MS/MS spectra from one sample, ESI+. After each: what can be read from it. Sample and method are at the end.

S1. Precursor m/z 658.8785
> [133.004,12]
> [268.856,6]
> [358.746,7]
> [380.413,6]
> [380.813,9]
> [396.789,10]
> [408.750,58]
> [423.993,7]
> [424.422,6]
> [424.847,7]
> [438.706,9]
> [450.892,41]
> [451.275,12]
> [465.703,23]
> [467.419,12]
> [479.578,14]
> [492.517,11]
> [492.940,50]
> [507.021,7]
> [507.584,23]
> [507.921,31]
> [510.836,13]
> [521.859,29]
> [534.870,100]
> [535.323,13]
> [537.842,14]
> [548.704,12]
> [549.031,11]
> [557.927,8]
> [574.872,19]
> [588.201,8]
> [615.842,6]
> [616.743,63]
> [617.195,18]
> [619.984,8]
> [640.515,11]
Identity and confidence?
Likely inorganic or metal-containing ion. Confidence 0.65. Elutes at 3124 s.

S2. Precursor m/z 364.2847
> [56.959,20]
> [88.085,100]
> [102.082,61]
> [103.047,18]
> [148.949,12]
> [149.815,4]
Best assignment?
Best ion formula, uncertain: C22H38NO3+. Much of the strong signal is not assigned to this ion. Elutes at 3124 s.

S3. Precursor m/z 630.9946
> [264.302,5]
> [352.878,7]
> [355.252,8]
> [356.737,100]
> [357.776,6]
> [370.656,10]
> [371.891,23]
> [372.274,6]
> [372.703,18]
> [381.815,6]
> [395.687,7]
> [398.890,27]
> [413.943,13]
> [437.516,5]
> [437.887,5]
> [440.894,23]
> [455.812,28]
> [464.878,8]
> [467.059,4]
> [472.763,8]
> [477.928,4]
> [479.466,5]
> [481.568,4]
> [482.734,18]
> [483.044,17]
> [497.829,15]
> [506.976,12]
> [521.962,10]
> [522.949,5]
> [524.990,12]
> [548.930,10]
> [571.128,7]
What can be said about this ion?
Likely inorganic or metal-containing ion. Confidence 0.65. Elutes at 3123 s.

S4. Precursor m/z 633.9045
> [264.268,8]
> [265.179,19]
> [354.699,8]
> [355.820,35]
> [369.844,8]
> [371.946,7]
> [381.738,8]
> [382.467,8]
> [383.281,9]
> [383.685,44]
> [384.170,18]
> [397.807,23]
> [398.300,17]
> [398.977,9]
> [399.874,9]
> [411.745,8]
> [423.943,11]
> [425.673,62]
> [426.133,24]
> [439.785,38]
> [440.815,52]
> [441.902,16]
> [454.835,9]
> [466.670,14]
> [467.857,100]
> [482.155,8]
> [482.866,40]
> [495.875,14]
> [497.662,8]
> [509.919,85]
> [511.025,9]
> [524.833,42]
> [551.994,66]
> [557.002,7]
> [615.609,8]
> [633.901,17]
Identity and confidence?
Likely inorganic or metal-containing ion. Confidence 0.65. Elutes at 3123 s.

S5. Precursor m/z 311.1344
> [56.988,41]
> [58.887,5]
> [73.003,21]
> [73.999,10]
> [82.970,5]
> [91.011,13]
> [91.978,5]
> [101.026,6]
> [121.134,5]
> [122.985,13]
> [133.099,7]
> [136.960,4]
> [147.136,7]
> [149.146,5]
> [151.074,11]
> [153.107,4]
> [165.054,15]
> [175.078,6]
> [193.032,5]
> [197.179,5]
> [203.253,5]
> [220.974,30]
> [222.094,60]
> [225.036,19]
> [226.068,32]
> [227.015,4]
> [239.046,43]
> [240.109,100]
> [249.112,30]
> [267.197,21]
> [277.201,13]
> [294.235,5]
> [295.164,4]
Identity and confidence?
Likely siloxane background ion. A better scan would help confirm this. Confidence 0.93. Elutes at 3124 s.

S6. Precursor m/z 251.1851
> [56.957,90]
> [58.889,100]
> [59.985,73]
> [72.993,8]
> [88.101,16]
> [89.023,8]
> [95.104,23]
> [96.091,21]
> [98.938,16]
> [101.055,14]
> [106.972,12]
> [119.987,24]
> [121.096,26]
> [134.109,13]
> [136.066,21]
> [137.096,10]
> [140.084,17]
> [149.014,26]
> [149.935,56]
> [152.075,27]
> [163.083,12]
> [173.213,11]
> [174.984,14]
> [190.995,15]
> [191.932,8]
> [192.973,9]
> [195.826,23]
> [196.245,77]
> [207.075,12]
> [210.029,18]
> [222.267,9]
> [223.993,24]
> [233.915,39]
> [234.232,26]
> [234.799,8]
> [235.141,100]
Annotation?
Formula: undetermined. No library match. Elutes at 3124 s.

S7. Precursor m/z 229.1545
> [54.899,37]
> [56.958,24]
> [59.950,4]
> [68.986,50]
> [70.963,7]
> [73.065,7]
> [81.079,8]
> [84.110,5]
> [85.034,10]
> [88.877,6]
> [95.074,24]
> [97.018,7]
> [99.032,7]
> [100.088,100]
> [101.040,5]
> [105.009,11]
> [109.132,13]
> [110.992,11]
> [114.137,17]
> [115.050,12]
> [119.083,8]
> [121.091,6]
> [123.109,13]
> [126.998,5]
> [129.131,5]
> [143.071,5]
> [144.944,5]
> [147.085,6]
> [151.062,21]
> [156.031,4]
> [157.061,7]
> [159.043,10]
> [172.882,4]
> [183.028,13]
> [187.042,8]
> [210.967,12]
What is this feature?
Best ion formula, uncertain: C11H21N2O3+. A better scan would help confirm this. Elutes at 3124 s.

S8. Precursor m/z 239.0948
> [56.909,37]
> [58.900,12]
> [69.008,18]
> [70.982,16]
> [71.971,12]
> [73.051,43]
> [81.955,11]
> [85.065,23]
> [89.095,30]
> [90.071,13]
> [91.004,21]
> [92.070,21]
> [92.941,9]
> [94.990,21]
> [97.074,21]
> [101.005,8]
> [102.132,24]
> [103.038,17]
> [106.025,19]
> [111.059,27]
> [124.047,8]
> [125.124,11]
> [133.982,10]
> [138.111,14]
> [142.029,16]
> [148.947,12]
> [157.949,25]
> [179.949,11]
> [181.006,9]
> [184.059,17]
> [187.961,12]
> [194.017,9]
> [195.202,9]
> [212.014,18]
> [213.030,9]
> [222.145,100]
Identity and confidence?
Formula: undetermined. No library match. Elutes at 3123 s.

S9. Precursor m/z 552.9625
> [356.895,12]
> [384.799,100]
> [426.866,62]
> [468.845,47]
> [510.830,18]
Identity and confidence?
Likely inorganic or metal-containing ion. Confidence 0.65. Elutes at 3123 s.

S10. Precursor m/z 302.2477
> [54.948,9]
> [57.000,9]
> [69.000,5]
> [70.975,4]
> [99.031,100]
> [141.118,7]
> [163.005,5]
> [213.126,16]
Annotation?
Best ion formula, uncertain: C20H32NO+. Much of the strong signal is not assigned to this ion. Elutes at 3123 s.

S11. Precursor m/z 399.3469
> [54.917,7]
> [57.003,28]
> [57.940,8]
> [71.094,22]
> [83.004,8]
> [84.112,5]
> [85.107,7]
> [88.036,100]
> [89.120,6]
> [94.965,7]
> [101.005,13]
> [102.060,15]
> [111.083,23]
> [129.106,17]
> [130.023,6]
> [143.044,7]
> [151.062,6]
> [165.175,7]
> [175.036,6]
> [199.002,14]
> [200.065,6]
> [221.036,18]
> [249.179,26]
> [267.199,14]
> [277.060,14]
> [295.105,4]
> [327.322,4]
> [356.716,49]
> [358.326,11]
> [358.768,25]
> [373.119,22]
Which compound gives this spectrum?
Best ion formula, uncertain: C24H47O4+. Much of the strong signal is not assigned to this ion. Elutes at 3124 s.

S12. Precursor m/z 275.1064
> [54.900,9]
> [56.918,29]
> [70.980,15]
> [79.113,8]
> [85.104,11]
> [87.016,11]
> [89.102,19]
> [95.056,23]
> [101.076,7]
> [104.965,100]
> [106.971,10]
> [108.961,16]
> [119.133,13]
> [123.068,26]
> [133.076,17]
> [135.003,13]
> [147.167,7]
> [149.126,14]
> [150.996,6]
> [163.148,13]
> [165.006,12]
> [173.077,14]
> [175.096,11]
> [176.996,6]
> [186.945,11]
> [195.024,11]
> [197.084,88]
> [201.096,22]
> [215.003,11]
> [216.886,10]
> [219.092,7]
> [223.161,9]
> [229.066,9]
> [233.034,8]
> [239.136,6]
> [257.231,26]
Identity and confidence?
Formula: undetermined. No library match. Elutes at 3124 s.

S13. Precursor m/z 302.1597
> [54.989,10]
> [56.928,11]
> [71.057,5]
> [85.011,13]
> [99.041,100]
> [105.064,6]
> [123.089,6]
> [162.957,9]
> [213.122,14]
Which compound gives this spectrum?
The ion is C14H24NO6+. A better scan would help confirm this. Much of the strong signal is not assigned to this ion. Elutes at 3124 s.

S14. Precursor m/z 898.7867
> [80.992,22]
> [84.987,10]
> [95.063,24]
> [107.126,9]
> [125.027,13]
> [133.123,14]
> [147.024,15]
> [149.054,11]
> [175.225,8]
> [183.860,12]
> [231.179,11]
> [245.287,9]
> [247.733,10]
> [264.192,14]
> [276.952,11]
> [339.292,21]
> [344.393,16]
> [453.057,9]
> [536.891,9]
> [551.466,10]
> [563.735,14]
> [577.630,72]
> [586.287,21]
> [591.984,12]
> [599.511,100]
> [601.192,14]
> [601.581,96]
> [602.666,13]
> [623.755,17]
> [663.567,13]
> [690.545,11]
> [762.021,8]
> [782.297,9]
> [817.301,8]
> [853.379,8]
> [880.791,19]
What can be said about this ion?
The ion is C57H104NO6+. Elutes at 3124 s.

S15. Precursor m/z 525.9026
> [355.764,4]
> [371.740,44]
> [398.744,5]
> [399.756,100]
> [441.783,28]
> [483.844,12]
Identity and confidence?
Likely inorganic or metal-containing ion. Confidence 0.65. Elutes at 3123 s.

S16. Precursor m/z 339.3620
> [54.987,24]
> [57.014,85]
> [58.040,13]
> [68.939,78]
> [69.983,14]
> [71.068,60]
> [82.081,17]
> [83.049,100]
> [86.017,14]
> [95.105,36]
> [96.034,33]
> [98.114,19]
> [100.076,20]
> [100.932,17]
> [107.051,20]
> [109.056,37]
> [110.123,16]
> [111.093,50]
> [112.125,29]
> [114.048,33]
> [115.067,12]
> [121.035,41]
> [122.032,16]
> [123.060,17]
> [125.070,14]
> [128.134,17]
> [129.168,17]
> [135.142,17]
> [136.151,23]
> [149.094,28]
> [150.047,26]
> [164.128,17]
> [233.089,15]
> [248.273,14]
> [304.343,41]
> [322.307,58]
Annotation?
Formula: undetermined. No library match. Elutes at 3124 s.

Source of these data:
Sample origin: Homo sapiens
Instrument: Orbitrap Eclipse
Preparation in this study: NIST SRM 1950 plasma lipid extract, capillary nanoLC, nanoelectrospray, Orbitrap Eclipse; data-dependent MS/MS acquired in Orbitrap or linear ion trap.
Method: MS/MS in quadrupole linear ion trap
Material: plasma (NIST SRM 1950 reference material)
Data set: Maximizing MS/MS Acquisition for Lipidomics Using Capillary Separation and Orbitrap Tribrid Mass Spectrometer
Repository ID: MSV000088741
